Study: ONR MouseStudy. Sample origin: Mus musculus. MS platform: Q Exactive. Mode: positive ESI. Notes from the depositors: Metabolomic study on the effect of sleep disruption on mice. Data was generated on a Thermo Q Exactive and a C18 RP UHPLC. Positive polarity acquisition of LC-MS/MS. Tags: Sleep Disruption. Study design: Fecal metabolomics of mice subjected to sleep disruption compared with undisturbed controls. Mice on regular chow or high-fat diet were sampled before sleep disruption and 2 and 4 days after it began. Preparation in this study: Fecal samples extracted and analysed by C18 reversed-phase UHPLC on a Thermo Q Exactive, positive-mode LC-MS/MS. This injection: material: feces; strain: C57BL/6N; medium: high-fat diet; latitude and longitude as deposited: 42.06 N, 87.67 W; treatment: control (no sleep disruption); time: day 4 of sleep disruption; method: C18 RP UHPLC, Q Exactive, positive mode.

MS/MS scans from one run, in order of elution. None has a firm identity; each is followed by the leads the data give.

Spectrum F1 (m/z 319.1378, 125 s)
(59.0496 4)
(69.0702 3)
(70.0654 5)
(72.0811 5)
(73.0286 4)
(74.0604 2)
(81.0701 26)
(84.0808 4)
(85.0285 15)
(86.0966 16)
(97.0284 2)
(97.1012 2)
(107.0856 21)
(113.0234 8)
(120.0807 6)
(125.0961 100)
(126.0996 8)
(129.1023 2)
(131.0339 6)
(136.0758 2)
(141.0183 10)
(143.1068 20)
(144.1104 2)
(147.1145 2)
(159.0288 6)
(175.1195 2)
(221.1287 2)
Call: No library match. No confident formula. Precursor loses C6H8O6 to 143.1068. Fragments with one fitting formula: 120.0807 C8H10N+, 113.0234 C5H5O3+, 107.0856 C8H11+, 86.0966 C5H12N+, 85.0285 C4H5O2+, 81.0701 C6H9+, 72.0811 C4H10N+.

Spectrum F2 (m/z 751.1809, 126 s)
(70.0654 3)
(86.0965 4)
(120.0811 2)
(121.0886 3)
(122.0969 3)
(136.0752 3)
(168.9956 30) C7H5O3S+
(171.0116 4)
(208.1120 11) C15H14N+
(224.1074 3)
(237.1402 3)
(245.0270 13)
(276.0686 7) C14H14NO3S+
(284.1442 16) C21H18N+
(290.0838 19) C15H16NO3S+
(291.0907 9)
(292.0989 11) C15H18NO3S+
(312.1622 12) C16H26NO3S+
(313.1650 3)
(327.1850 8)
(328.1940 4)
(366.1164 10)
(394.1328 3)
(409.1571 15)
(410.1670 3)
(423.1739 100) C24H27N2O3S+
(424.1770 23)
(460.0880 95)
(461.0904 21)
(483.1722 2)
(498.1976 20)
(499.2015 8)
(565.1489 2)
(580.1703 64)
(581.1732 23)
(751.1746 3) C37H39N2O9S3+ precursor
Call: Ion C37H39N2O9S3+, likely [M+H]+ of C37H38N2O9S3; structure open. Class: Triphenyl compounds. Estimated probability 0.82.
Possible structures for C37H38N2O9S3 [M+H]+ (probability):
- CCN(Cc1cccc(S(=O)(=O)O)c1)c1ccc(C(c2ccc(N(CC)Cc3cccc(S(=O)(=O)O)c3)cc2)c2ccccc2S(=O)(=O)O)cc1: 45%
- CCN(Cc1ccccc1S(=O)(=O)O)c1ccc(C(c2ccc(N(CC)Cc3ccccc3S(=O)(=O)O)cc2)c2ccccc2S(=O)(=O)O)cc1: 15%
- CCN(Cc1cccc(S(=O)(=O)O)c1)c1ccc(C(c2ccc(N(CC)Cc3cccc(S(=O)(=O)O)c3)cc2)c2ccc(S(=O)(=O)O)cc2)cc1: 8%
- CCN(Cc1ccc(S(=O)(=O)O)cc1)c1ccc(C(c2ccc(N(CC)Cc3ccc(S(=O)(=O)O)cc3)cc2)c2ccccc2S(=O)(=O)O)cc1: 6%
- not listed: 26%

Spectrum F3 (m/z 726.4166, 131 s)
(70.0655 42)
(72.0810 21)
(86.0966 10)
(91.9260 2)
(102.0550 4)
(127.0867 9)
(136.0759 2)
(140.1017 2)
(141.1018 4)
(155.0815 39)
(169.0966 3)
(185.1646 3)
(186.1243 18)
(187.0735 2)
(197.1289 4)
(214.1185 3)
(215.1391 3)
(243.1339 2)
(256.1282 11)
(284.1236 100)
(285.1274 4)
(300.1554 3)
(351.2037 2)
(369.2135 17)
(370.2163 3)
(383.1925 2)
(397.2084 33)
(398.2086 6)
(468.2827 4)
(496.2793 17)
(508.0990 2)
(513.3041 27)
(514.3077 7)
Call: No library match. No confident formula. Fragments with one fitting formula: 86.0966 C5H12N+, 72.0810 C4H10N+, 70.0655 C4H8N+.

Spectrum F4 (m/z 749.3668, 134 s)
(60.0448 25) C2H6NO+
(70.0656 16) C4H8N+
(72.0811 13) C4H10N+
(86.0966 68) C5H12N+
(113.0712 6) C5H9N2O+
(131.0820 5) C5H11N2O2+
(132.1021 4) C6H14NO2+
(145.0607 22) C5H9N2O3+
(157.1340 13) C8H17N2O+
(159.0767 16) C6H11N2O3+
(173.1286 4)
(175.0712 4)
(185.1284 10) C9H17N2O2+
(198.0879 4) C8H12N3O3+
(201.1237 6) C9H17N2O3+
(203.0658 10) C7H11N2O5+
(204.0983 4)
(213.1235 5) C10H17N2O3+
(214.0822 100)
(215.0853 10)
(219.1344 14)
(229.1189 10)
(232.0924 42) C8H14N3O5+
(233.0969 5)
(240.0994 4)
(257.1244 17)
(282.1447 4)
(285.1187 60)
(300.1580 8)
(303.1294 45)
(316.1495 5) C13H22N3O6+
(371.1940 4)
(388.2209 21)
(398.2036 5)
(416.2167 17)
(447.2431 4)
Call: Ion formula probably C30H53N8O14+. Estimated probability 0.61.

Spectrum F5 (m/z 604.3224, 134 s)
(70.0656 16) C4H8N+
(72.0811 12) C4H10N+
(81.0338 3)
(84.0445 7) C4H6NO+
(84.0809 33) C5H10N+
(86.0966 25) C5H12N+
(107.0490 10) C7H7O+
(110.0712 5) C5H8N3+
(128.0705 5) C6H10NO2+
(136.0755 6) C8H10NO+
(149.0599 5) C9H9O2+
(150.0916 35) C9H12NO+
(159.0918 3)
(162.0912 9) C10H12NO+
(180.1017 18) C10H14NO2+
(198.1129 6) C10H16NO3+
(205.1335 3)
(206.1176 100) C12H16NO2+
(207.1207 13)
(216.1236 7) C10H18NO4+
(220.1331 9) C13H18NO2+
(263.1763 6) C15H23N2O2+
(275.1744 11) C16H23N2O2+
(277.1902 5) C16H25N2O2+
(288.2053 2)
(289.1913 6) C17H25N2O2+
(366.2148 2)
(425.2454 2)
(442.2706 6) C25H36N3O4+
(454.2712 14) C26H36N3O4+
(520.2799 20) C30H38N3O5+ (loss of CH8O4)
(521.2830 9)
(550.2898 13) C31H40N3O6+ (loss of 3 H2O)
(551.2939 2)
(586.3120 2)
(604.3214 15) C31H46N3O9+ precursor
Call: Ion formula probably C31H46N3O9+. Estimated probability 0.59.
Possible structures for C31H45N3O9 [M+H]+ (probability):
- O=C(CCc1ccc(O)cc1)NCCCN(CCCCNCC(=O)C(O)C(O)C(O)CO)C(=O)CCc1ccc(O)cc1 (in silico): 14%
- not listed: 86%

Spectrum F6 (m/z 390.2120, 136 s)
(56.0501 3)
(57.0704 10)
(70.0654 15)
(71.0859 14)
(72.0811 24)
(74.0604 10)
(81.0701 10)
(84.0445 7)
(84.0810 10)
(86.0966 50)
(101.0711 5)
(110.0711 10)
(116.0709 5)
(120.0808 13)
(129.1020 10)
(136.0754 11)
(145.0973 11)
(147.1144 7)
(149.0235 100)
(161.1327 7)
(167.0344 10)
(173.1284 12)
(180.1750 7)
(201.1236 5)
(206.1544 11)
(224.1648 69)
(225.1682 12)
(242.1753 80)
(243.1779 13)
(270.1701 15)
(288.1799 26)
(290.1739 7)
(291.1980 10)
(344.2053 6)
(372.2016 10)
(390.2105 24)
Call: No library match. No confident formula. Precursor loses H2O to 372.2016. Fragments with one fitting formula: 161.1327 C12H17+, 120.0808 C8H10N+, 116.0709 C5H10NO2+, 101.0711 C4H9N2O+, 86.0966 C5H12N+, 84.0810 C5H10N+, 84.0445 C4H6NO+, 81.0701 C6H9+, 74.0604 C3H8NO+, 72.0811 C4H10N+, 71.0859 C5H11+, 70.0654 C4H8N+, 57.0704 C4H9+.

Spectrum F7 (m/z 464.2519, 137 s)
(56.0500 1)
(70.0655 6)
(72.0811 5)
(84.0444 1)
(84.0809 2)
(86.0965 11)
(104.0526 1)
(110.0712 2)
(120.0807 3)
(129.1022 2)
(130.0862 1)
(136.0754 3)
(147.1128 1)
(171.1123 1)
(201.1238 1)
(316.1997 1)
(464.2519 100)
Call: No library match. No confident formula. Fragments with one fitting formula: 147.1128 C6H15N2O2+, 120.0807 C8H10N+, 86.0965 C5H12N+, 84.0809 C5H10N+, 84.0444 C4H6NO+, 72.0811 C4H10N+, 70.0655 C4H8N+, 56.0500 C3H6N+.

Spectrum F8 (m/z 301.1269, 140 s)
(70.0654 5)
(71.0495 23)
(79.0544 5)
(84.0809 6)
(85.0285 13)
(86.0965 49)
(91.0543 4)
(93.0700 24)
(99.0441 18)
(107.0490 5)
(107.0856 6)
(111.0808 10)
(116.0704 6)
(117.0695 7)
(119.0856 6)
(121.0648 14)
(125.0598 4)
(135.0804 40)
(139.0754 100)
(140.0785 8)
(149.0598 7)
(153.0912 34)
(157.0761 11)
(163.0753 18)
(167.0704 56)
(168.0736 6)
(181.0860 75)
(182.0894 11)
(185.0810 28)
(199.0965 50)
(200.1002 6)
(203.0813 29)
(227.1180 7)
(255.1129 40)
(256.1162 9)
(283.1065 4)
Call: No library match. No confident formula. Precursor loses C6H10O5 to 139.0754, C6H12O6 to 121.0648. Fragments with one fitting formula: 157.0761 C10H9N2+, 119.0856 C9H11+, 117.0695 C9H9+, 116.0704 C5H10NO2+, 111.0808 C7H11O+, 107.0856 C8H11+, 93.0700 C7H9+, 86.0965 C5H12N+, 85.0285 C4H5O2+, 84.0809 C5H10N+, 79.0544 C6H7+, 71.0495 C4H7O+, 70.0654 C4H8N+.

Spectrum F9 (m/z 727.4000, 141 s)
(70.0655 78) C4H8N+
(72.0812 21) C4H10N+
(74.0604 5) C3H8NO+
(84.0808 5) C5H10N+
(86.0965 38) C5H12N+
(102.0548 6) C4H8NO2+
(110.0712 5) C5H8N3+
(118.0863 5) C5H12NO2+
(127.0865 6) C6H11N2O+
(129.1021 4)
(136.0759 9) C8H10NO+
(155.0816 69) C7H11N2O2+
(156.0845 4)
(186.1241 28) C8H16N3O2+
(187.0712 4) C7H11N2O4+
(187.9160 4)
(197.1285 8) C10H17N2O2+
(214.1183 5) C9H16N3O3+
(215.1394 6) C10H19N2O3+
(223.1087 6) C11H15N2O3+
(231.1681 7)
(243.1336 5) C11H19N2O4+
(256.1285 9) C11H18N3O4+
(284.1239 100)
(285.1257 8)
(300.1558 5)
(369.2129 24)
(397.2091 36)
(462.1246 4) C14H20N7O11+
(514.2868 60) C23H40N5O8+
(515.2874 21)
(704.6151 4)
Call: Ion formula probably C32H55N8O11+. Estimated probability 0.64.

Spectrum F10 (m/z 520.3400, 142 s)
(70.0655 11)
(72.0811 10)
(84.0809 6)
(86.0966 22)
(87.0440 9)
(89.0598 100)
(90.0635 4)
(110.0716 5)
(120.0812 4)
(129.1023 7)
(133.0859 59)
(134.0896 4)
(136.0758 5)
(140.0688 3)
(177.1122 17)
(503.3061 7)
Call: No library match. No confident formula. Fragments with one fitting formula: 89.0598 C4H9O2+, 87.0440 C4H7O2+, 86.0966 C5H12N+, 84.0809 C5H10N+, 72.0811 C4H10N+, 70.0655 C4H8N+.

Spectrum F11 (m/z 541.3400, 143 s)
(56.0501 4) C3H6N+
(70.0655 48) C4H8N+
(72.0811 30) C4H10N+
(74.0601 3)
(84.0445 9) C4H6NO+
(84.0809 11) C5H10N+
(86.0965 65) C5H12N+
(87.0554 5) C3H7N2O+
(100.0757 100) C5H10NO+
(101.0790 4)
(104.0529 5)
(107.0491 4)
(110.0712 11) C5H8N3+
(116.0707 4) C5H10NO2+
(120.0810 14) C8H10N+
(129.1021 4) C6H13N2O+
(130.0865 4)
(136.0759 23) C8H10NO+
(136.0847 3)
(140.0685 3)
(141.1020 4)
(169.0974 4)
(171.1492 43) C9H19N2O+
(173.1289 37) C8H17N2O2+
(197.1286 3)
(199.1801 5) C11H23N2O+
(201.1234 16) C9H17N2O3+
(205.1339 3)
(206.1174 52) C12H16NO2+
(207.1212 4)
(215.1398 34) C10H19N2O3+
(227.1768 3)
(277.1909 11) C16H25N2O2+
(300.1908 9) C14H26N3O4+
(316.1505 8)
(541.3377 68) C30H45N4O5+ precursor
Call: Ion C30H45N4O5+, likely [M+H]+ of C30H44N4O5; structure open. Class: Phenols. A better scan would help confirm this. Estimated probability 0.78.
Possible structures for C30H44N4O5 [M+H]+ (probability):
- CC(=O)NCCCNCCCCN(CCCNC(=O)CCc1ccc(O)cc1)C(=O)CCc1ccc(O)cc1 (in silico): 14%
- not listed: 86%

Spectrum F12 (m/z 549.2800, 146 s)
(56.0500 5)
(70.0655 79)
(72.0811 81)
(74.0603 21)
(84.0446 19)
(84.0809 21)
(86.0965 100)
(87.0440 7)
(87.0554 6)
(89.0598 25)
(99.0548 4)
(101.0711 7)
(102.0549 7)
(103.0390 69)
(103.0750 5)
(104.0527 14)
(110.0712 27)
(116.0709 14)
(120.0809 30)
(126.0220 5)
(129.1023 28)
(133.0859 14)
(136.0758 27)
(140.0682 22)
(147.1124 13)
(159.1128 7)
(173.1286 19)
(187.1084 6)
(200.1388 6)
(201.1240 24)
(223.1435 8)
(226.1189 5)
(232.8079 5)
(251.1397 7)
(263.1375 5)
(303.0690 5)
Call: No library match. No confident formula. Fragments with one fitting formula: 147.1124 C6H15N2O2+, 120.0809 C8H10N+, 116.0709 C5H10NO2+, 103.0390 C4H7O3+, 102.0549 C4H8NO2+, 101.0711 C4H9N2O+, 89.0598 C4H9O2+, 87.0554 C3H7N2O+, 87.0440 C4H7O2+, 86.0965 C5H12N+, 84.0809 C5H10N+, 84.0446 C4H6NO+, 74.0603 C3H8NO+, 72.0811 C4H10N+, 70.0655 C4H8N+.

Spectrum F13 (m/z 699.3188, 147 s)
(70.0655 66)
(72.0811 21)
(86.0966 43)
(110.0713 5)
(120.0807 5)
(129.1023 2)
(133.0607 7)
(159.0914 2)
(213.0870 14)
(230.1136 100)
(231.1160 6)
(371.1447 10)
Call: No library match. No confident formula. Fragments with one fitting formula: 86.0966 C5H12N+, 72.0811 C4H10N+, 70.0655 C4H8N+.

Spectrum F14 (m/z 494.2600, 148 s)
(70.0655 26) C4H8N+
(72.0810 37) C4H10N+
(74.0603 6) C3H8NO+
(84.0444 4) C4H6NO+
(84.0808 9) C5H10N+
(86.0965 93) C5H12N+
(87.0553 3)
(102.0550 4)
(104.0530 3)
(110.0711 13) C5H8N3+
(120.0807 100) C8H10N+
(121.0842 10)
(126.0218 7)
(129.1021 4)
(130.0860 4)
(131.0813 3)
(132.1017 7) C6H14NO2+
(136.0760 12) C8H10NO+
(141.0656 10) C6H9N2O2+
(147.1122 3)
(153.0657 4)
(159.0764 7) C6H11N2O3+
(177.0545 3)
(177.1025 32) C10H13N2O+
(198.0871 22) C8H12N3O3+
(201.1242 3)
(205.0974 10) C11H13N2O2+
(209.0806 10) C11H13O4+
(215.1394 3)
(216.0978 11) C8H14N3O4+
(219.1486 4)
(223.0602 11)
(279.1709 8) C15H23N2O3+
(317.1600 3)
(335.1703 20) C16H23N4O4+
(363.1683 7)
Call: Ion formula probably C23H36N5O7+. Estimated probability 0.69.

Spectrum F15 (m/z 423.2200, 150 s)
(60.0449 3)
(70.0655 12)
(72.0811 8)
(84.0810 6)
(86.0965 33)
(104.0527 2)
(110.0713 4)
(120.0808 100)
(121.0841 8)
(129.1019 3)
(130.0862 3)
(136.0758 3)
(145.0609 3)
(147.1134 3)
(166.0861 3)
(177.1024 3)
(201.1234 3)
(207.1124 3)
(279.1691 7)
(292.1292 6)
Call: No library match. No confident formula. Fragments with one fitting formula: 120.0808 C8H10N+, 86.0965 C5H12N+, 84.0810 C5H10N+, 72.0811 C4H10N+, 70.0655 C4H8N+.
